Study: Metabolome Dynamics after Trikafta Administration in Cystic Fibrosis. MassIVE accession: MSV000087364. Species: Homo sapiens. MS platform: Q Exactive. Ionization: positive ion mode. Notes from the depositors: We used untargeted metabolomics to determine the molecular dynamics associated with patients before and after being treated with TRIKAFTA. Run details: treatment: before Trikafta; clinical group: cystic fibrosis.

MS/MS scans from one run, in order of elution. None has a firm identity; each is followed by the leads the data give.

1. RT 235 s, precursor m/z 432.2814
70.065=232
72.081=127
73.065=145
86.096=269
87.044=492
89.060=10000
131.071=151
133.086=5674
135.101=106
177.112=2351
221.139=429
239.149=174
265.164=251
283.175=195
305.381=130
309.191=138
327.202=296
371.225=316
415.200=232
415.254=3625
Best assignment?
Likely Nonaethylene glycol, OCCOCCOCCOCCOCCOCCOCCOCCOCCO (C18H38O10, [M+NH4]+). Likely class: Organooxygen compounds. Confidence 0.88.
Ranked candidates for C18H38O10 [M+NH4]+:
  Nonaethylene glycol, OCCOCCOCCOCCOCCOCCOCCOCCOCCO 0.88
  none of these 0.12
Annotated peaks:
  87.044 = C4H7O2+
  89.060 = C4H9O2+
  133.086 = C6H13O3+
  177.112 = C8H17O4+
  221.139 = C10H21O5+
  415.254 = C18H39O10+ (NH3 lost)

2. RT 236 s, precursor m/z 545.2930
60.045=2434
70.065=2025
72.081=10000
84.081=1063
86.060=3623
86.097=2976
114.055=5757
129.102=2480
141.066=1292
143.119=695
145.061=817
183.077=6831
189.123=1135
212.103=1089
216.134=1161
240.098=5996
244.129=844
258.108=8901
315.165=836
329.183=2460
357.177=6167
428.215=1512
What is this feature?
Likely formula C23H40N6O9 ([M+H]+, ion C23H41N6O9+). Likely class: Polypeptides. Confidence 0.89.
Ranked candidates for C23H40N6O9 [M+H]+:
  CC(=O)NC(C)C(=O)NC(CO)C(=O)NCC(=O)NC(C(=O)NC(C)C(=O)NC(C(=O)O)C(C)C)C(C)C (in silico) 0.18
  none of these 0.82
Annotated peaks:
  60.045 = C2H6NO+
  70.065 = C4H8N+
  72.081 = C4H10N+
  84.081 = C5H10N+
  86.060 = C4H8NO+
  86.097 = C5H12N+
  114.055 = C5H8NO2+
  129.102 = C6H13N2O+
  141.066 = C6H9N2O2+
  143.119 = C7H15N2O+
  145.061 = C5H9N2O3+
  183.077 = C8H11N2O3+
  189.123 = C8H17N2O3+
  212.103 = C9H14N3O3+
  216.134 = C9H18N3O3+
  240.098 = C10H14N3O4+
  244.129 = C10H18N3O4+
  258.108 = C10H16N3O5+
  315.165 = C12H27O9+
  329.183 = C14H25N4O5+
  357.177 = C15H25N4O6+
  428.215 = C18H30N5O7+

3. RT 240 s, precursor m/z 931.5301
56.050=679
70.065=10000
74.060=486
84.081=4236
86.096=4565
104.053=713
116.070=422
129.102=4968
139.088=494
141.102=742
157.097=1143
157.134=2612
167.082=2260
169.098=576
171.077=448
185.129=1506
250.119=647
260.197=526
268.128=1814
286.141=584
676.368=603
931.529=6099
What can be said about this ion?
By mass alone: 169.098 C8H13N2O2+, 167.082 C8H11N2O2+, 157.134 C8H17N2O+, 157.097 C7H13N2O2+, 141.102 C7H13N2O+, 129.102 C6H13N2O+, 86.096 C5H12N+, 84.081 C5H10N+, 70.065 C4H8N+, 56.050 C3H6N+.

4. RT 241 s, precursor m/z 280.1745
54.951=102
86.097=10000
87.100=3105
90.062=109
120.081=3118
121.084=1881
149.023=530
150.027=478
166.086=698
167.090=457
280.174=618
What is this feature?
By mass alone: 120.081 C8H10N+, 86.097 C5H12N+.

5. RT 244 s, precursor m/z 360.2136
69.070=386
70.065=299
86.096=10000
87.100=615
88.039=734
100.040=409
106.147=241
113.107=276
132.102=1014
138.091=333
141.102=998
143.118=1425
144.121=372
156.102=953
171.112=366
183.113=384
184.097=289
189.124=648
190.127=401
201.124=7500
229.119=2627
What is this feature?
Tentatively Asp-Leu-Ile, CCC(C)C(NC(=O)C(CC(C)C)NC(=O)C(N)CC(=O)O)C(=O)O or a related isomer (C16H29N3O6, [M+H]+). Likely class: Polypeptides. Confidence 0.51.
Ranked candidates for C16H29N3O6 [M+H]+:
  Asp-Ile-Ile, CCC(C)C(NC(=O)C(NC(=O)C(N)CC(=O)O)C(C)CC)C(=O)O 0.11
  Asp-Leu-Ile, CCC(C)C(NC(=O)C(CC(C)C)NC(=O)C(N)CC(=O)O)C(=O)O 0.08
  Asp-Leu-Leu, CC(C)CC(NC(=O)C(CC(C)C)NC(=O)C(N)CC(=O)O)C(=O)O 0.07
  Asp-Ile-Leu, CCC(C)C(NC(=O)C(N)CC(=O)O)C(=O)NC(CC(C)C)C(=O)O 0.07
  none of these 0.67
Annotated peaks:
  86.096 = C5H12N+
  88.039 = C3H6NO2+
  100.040 = C4H6NO2+
  132.102 = C6H14NO2+
  141.102 = C7H13N2O+
  143.118 = C7H15N2O+
  156.102 = C8H14NO2+
  189.124 = C8H17N2O3+
  201.124 = C9H17N2O3+
  229.119 = C10H17N2O4+

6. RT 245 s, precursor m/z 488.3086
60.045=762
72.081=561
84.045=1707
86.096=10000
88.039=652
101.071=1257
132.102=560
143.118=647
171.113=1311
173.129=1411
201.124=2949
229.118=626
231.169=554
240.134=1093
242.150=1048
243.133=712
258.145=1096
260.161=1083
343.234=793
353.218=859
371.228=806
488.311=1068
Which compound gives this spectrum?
Likely formula C22H41N5O7 ([M+H]+, ion C22H42N5O7+). This scan alone may not settle the call. Confidence 0.84.
Annotated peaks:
  60.045 = C2H6NO+
  72.081 = C4H10N+
  84.045 = C4H6NO+
  86.096 = C5H12N+
  88.039 = C3H6NO2+
  101.071 = C4H9N2O+
  132.102 = C6H14NO2+
  143.118 = C7H15N2O+
  171.113 = C8H15N2O2+
  173.129 = C8H17N2O2+
  201.124 = C9H17N2O3+
  229.118 = C10H17N2O4+
  240.134 = C11H18N3O3+
  242.150 = C11H20N3O3+
  243.133 = C11H19N2O4+
  258.145 = C11H20N3O4+
  260.161 = C11H22N3O4+
  343.234 = C16H31N4O4+
  353.218 = C17H29N4O4+
  371.228 = C17H31N4O5+
  488.311 = precursor

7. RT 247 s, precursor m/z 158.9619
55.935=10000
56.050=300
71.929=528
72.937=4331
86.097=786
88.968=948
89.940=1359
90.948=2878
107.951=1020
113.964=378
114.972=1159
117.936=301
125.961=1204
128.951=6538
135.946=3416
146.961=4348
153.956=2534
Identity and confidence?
Likely inorganic or metal-containing ion. Confidence 0.80.

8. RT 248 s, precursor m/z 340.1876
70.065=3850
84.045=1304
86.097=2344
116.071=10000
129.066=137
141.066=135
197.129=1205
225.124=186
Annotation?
Tentatively CCC(C)C(NC(=O)C1CCC(=O)N1)C(=O)N1CCCC1C(=O)O or a related isomer (C16H25N3O5, [M+H]+). Confidence 0.60.
Ranked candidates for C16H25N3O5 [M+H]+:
  CCC(C)C(NC(=O)C1CCC(=O)N1)C(=O)N1CCCC1C(=O)O 0.60
  CC(C)CC(NC(=O)C1CCC(=O)N1)C(=O)N1CCCC1C(=O)O 0.11
  none of these 0.29
Annotated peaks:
  70.065 = C4H8N+
  84.045 = C4H6NO+
  86.097 = C5H12N+
  116.071 = C5H10NO2+
  197.129 = C10H17N2O2+

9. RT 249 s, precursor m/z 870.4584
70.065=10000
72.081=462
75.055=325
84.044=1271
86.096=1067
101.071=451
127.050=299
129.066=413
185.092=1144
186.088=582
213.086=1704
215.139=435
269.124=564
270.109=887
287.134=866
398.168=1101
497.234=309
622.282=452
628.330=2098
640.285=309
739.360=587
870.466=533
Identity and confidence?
Likely formula C38H63N9O14 ([M+H]+, ion C38H64N9O14+). Likely class: Polypeptides. Confidence 0.72.
Annotated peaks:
  70.065 = C4H8N+
  72.081 = C4H10N+
  84.044 = C4H6NO+
  86.096 = C5H12N+
  101.071 = C4H9N2O+
  129.066 = C5H9N2O2+
  185.092 = C8H13N2O3+
  186.088 = C7H12N3O3+
  213.086 = C9H13N2O4+
  215.139 = C10H19N2O3+
  287.134 = C10H23O9+
  870.466 = precursor

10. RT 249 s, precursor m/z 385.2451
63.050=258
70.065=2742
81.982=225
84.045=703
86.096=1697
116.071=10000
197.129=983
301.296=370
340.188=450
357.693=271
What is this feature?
Likely formula C18H32N4O5 ([M+H]+, ion C18H33N4O5+). Confidence 0.88.
Annotated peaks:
  70.065 = C4H8N+
  84.045 = C4H6NO+
  86.096 = C5H12N+
  116.071 = C5H10NO2+
  197.129 = C10H17N2O2+
  340.188 = C16H26N3O5+ (C2H7N lost)

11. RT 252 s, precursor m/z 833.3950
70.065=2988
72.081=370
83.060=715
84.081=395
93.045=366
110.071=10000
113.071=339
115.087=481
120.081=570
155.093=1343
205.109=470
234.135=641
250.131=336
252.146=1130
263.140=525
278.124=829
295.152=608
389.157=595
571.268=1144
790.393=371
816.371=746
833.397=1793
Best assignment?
Likely formula C40H52N10O10 ([M+H]+, ion C40H53N10O10+). Confidence 0.88.
Ranked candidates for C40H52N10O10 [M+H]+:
  NC(=O)NCCCC(NC(=O)C(N)Cc1cnc[nH]1)C(=O)NC(CCC(=O)O)C(=O)NC(Cc1ccccc1)C(=O)N1CCCC1C(=O)NC(Cc1ccccc1)C(=O)O (in silico) 0.20
  none of these 0.80
Annotated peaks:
  70.065 = C4H8N+
  83.060 = C4H7N2+
  110.071 = C5H8N3+
  115.087 = C5H11N2O+
  120.081 = C8H10N+
  155.093 = C6H11N4O+
  205.109 = C10H13N4O+
  234.135 = C11H16N5O+
  252.146 = C11H18N5O2+
  263.140 = C14H19N2O3+
  295.152 = C12H19N6O3+
  816.371 = C40H50N9O10+ (NH3 lost)
  833.397 = precursor

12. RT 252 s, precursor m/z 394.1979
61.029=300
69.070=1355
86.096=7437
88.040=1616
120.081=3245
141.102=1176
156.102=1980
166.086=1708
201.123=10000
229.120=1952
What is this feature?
Tentatively Asp-Ile-Phe, CCC(C)C(NC(=O)C(N)CC(=O)O)C(=O)NC(Cc1ccccc1)C(=O)O or a related isomer (C19H27N3O6, [M+H]+). Likely class: Polypeptides. Confidence 0.52.
Ranked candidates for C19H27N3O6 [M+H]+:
  Asp-Ile-Phe, CCC(C)C(NC(=O)C(N)CC(=O)O)C(=O)NC(Cc1ccccc1)C(=O)O 0.52
  Asp-Leu-Phe, CC(C)CC(NC(=O)C(N)CC(=O)O)C(=O)NC(Cc1ccccc1)C(=O)O 0.07
  none of these 0.41
Annotated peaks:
  69.070 = C5H9+
  86.096 = C5H12N+
  88.040 = C3H6NO2+
  120.081 = C8H10N+
  141.102 = C7H13N2O+
  156.102 = C8H14NO2+
  166.086 = C9H12NO2+
  201.123 = C9H17N2O3+

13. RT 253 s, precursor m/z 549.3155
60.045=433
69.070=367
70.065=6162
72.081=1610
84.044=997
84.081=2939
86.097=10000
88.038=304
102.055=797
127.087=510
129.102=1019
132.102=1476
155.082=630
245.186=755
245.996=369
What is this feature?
By mass alone: 155.082 C7H11N2O2+, 132.102 C6H14NO2+, 129.102 C6H13N2O+, 127.087 C6H11N2O+, 102.055 C4H8NO2+, 86.097 C5H12N+, 84.081 C5H10N+, 84.044 C4H6NO+, 72.081 C4H10N+, 70.065 C4H8N+. Tentative formulas, best first: C33H45N2O3S+ (score 0.39, explains 93%); C25H41N8O6+ (score 0.10, explains 97%).

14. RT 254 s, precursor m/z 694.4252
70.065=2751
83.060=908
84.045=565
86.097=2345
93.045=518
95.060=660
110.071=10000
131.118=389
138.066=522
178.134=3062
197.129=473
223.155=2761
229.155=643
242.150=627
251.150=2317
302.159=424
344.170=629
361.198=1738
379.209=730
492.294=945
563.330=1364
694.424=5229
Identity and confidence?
Likely formula C32H55N9O8 ([M+H]+, ion C32H56N9O8+). Confidence 0.88.
Annotated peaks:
  70.065 = C4H8N+
  83.060 = C4H7N2+
  84.045 = C4H6NO+
  86.097 = C5H12N+
  93.045 = C5H5N2+
  95.060 = C5H7N2+
  110.071 = C5H8N3+
  138.066 = C6H8N3O+
  178.134 = C10H16N3+
  197.129 = C10H17N2O2+
  223.155 = C11H19N4O+
  229.155 = C11H21N2O3+
  242.150 = C11H20N3O3+
  302.159 = C14H24NO6+
  344.170 = C16H26NO7+
  563.330 = C26H43N8O6+
  694.424 = precursor

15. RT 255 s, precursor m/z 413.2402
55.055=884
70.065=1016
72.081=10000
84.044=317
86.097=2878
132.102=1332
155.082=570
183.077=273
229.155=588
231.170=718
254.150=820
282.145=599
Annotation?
Likely formula C19H32N4O6 ([M+H]+, ion C19H33N4O6+). Confidence 0.82.
Annotated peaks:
  55.055 = C4H7+
  70.065 = C4H8N+
  72.081 = C4H10N+
  86.097 = C5H12N+
  132.102 = C6H14NO2+
  155.082 = C7H11N2O2+
  229.155 = C11H21N2O3+
  231.170 = C11H23N2O3+
  254.150 = C12H20N3O3+
  282.145 = C13H20N3O4+

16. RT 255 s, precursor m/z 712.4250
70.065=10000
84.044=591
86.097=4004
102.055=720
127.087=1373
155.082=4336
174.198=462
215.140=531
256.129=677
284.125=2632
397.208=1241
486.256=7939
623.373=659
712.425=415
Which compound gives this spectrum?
Best ion formula, uncertain: C33H58N7O10+. Confidence 0.50.
Annotated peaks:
  70.065 = C4H8N+
  84.044 = C4H6NO+
  86.097 = C5H12N+
  102.055 = C4H8NO2+
  127.087 = C6H11N2O+
  155.082 = C7H11N2O2+
  174.198 = C9H24N3+
  215.140 = C10H19N2O3+
  256.129 = C11H18N3O4+
  284.125 = C12H18N3O5+
  486.256 = C21H36N5O8+
  712.425 = precursor

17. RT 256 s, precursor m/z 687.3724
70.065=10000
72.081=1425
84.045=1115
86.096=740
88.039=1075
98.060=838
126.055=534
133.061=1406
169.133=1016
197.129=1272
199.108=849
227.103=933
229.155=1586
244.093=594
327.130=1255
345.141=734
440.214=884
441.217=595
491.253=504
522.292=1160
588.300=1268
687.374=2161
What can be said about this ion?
Likely formula C34H50N6O9 ([M+H]+, ion C34H51N6O9+). Likely class: Polypeptides. This scan alone may not settle the call. Confidence 0.88.
Annotated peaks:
  70.065 = C4H8N+
  72.081 = C4H10N+
  84.045 = C4H6NO+
  86.096 = C5H12N+
  88.039 = C3H6NO2+
  98.060 = C5H8NO+
  126.055 = C6H8NO2+
  133.061 = C4H9N2O3+
  169.133 = C9H17N2O+
  197.129 = C10H17N2O2+
  199.108 = C9H15N2O3+
  227.103 = C10H15N2O4+
  229.155 = C11H21N2O3+
  244.093 = C9H14N3O5+
  327.130 = C13H19N4O6+
  345.141 = C13H21N4O7+
  440.214 = C19H30N5O7+
  522.292 = C25H40N5O7+
  687.374 = precursor

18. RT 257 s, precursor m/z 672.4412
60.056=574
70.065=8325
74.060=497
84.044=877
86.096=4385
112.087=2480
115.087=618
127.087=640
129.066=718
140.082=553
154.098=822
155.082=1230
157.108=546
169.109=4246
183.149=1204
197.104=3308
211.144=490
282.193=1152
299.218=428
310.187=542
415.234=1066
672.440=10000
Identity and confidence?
Best ion formula, uncertain: C30H58N9O8+. Confidence 0.66.
Annotated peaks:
  70.065 = C4H8N+
  74.060 = C3H8NO+
  84.044 = C4H6NO+
  86.096 = C5H12N+
  112.087 = C5H10N3+
  115.087 = C5H11N2O+
  127.087 = C6H11N2O+
  129.066 = C5H9N2O2+
  140.082 = C6H10N3O+
  154.098 = C7H12N3O+
  155.082 = C7H11N2O2+
  157.108 = C6H13N4O+
  169.109 = C7H13N4O+
  183.149 = C10H19N2O+
  197.104 = C8H13N4O2+
  211.144 = C11H19N2O2+
  282.193 = C13H24N5O2+
  415.234 = C21H35O8+
  672.440 = precursor

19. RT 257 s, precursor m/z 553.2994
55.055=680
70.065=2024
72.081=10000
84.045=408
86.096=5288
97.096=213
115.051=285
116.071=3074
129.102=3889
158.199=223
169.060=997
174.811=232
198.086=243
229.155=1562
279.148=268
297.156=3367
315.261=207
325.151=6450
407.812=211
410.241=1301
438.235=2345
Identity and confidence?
Likely formula C25H40N6O8 ([M+H]+, ion C25H41N6O8+). Likely class: Polypeptides. Confidence 0.86.
Ranked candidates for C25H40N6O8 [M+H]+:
  CC(C)CC(NC(=O)C(NC(=O)CNC(=O)CNC(=O)C1CCC(=O)N1)C(C)C)C(=O)N1CCCC1C(=O)O (in silico) 0.07
  CCC(C)C(NC(=O)C(NC(=O)CNC(=O)CNC(=O)C1CCC(=O)N1)C(C)C)C(=O)N1CCCC1C(=O)O (in silico) 0.05
  none of these 0.88
Annotated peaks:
  55.055 = C4H7+
  70.065 = C4H8N+
  72.081 = C4H10N+
  84.045 = C4H6NO+
  86.096 = C5H12N+
  116.071 = C5H10NO2+
  129.102 = C6H13N2O+
  169.060 = C7H9N2O3+
  229.155 = C11H21N2O3+
  297.156 = C13H21N4O4+
  325.151 = C14H21N4O5+
  410.241 = C19H32N5O5+
  438.235 = C20H32N5O6+

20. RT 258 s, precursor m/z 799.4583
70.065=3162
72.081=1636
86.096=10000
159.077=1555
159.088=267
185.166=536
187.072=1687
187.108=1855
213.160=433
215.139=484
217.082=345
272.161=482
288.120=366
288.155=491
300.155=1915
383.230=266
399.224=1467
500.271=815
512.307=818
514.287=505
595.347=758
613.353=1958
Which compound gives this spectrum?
Likely formula C36H62N8O12 ([M+H]+, ion C36H63N8O12+). Likely class: Carboxylic acids and derivatives. Confidence 0.87.
Annotated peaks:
  70.065 = C4H8N+
  72.081 = C4H10N+
  86.096 = C5H12N+
  159.077 = C6H11N2O3+
  185.166 = C10H21N2O+
  187.072 = C7H11N2O4+
  187.108 = C8H15N2O3+
  213.160 = C11H21N2O2+
  215.139 = C10H19N2O3+
  272.161 = C12H22N3O4+
  288.155 = C12H22N3O5+
  613.353 = C23H49N8O11+

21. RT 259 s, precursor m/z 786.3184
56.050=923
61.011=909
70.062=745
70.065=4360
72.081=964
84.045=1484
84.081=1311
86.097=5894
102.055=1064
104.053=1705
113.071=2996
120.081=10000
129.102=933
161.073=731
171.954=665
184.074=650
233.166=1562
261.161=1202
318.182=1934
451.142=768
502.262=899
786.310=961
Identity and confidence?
By mass alone: 129.102 C6H13N2O+, 120.081 C8H10N+, 113.071 C5H9N2O+, 102.055 C4H8NO2+, 86.097 C5H12N+, 84.081 C5H10N+, 84.045 C4H6NO+, 72.081 C4H10N+, 70.065 C4H8N+, 56.050 C3H6N+.

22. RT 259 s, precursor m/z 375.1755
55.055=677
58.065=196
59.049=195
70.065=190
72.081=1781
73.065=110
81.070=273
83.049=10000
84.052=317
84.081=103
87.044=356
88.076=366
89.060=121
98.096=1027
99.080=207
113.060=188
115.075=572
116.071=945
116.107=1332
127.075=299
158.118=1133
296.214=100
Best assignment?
Best ion formula, uncertain: C19H24N3O5+. The selected precursor is its M+1 isotope peak. Confidence 0.89.
